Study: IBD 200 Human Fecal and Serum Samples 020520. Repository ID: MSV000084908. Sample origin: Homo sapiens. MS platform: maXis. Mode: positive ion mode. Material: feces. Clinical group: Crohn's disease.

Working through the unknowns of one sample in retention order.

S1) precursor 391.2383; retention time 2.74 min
peaks = [(70.0649, 667, "C4H8N+"), (72.0805, 731, "C4H10N+"), (84.0815, 246, "C5H10N+"), (86.0964, 1000, "C5H12N+"), (129.1008, 552, "C6H13N2O+"), (130.0855, 323, "C6H12NO2+"), (141.1030, 286, "C7H13N2O+"), (147.1134, 467, "C6H15N2O2+"), (157.0970, 563, "C7H13N2O2+"), (173.1275, 333, "C8H17N2O2+"), (185.1651, 623, "C10H21N2O+"), (201.1230, 213, "C9H17N2O3+"), (213.1590, 171, "C11H21N2O2+"), (216.0980, 222, "C8H14N3O4+"), (244.1279, 197, "C10H18N3O4+"), (284.1251, 412), (315.1663, 165), (360.2281, 182)]
Best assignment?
Best ion formula, uncertain: C17H35N4O4S+. The call may need more than this one scan.

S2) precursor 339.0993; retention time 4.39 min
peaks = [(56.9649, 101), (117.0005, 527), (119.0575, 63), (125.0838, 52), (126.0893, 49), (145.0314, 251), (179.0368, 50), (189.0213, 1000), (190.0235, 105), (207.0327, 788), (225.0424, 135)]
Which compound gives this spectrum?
Likely siloxane background ion.

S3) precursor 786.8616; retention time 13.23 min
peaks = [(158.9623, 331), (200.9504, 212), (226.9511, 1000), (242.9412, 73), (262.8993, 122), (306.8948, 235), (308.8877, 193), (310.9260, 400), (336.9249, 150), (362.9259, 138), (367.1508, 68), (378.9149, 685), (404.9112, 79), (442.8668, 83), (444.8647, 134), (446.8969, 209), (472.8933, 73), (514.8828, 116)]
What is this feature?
Reads as salt cluster ion (C10H20O22S2PNa7K+).

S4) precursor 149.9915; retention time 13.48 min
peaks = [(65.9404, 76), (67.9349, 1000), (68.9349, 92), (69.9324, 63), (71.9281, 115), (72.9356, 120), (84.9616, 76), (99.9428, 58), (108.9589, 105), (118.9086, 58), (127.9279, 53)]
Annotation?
Likely inorganic or metal-containing ion.
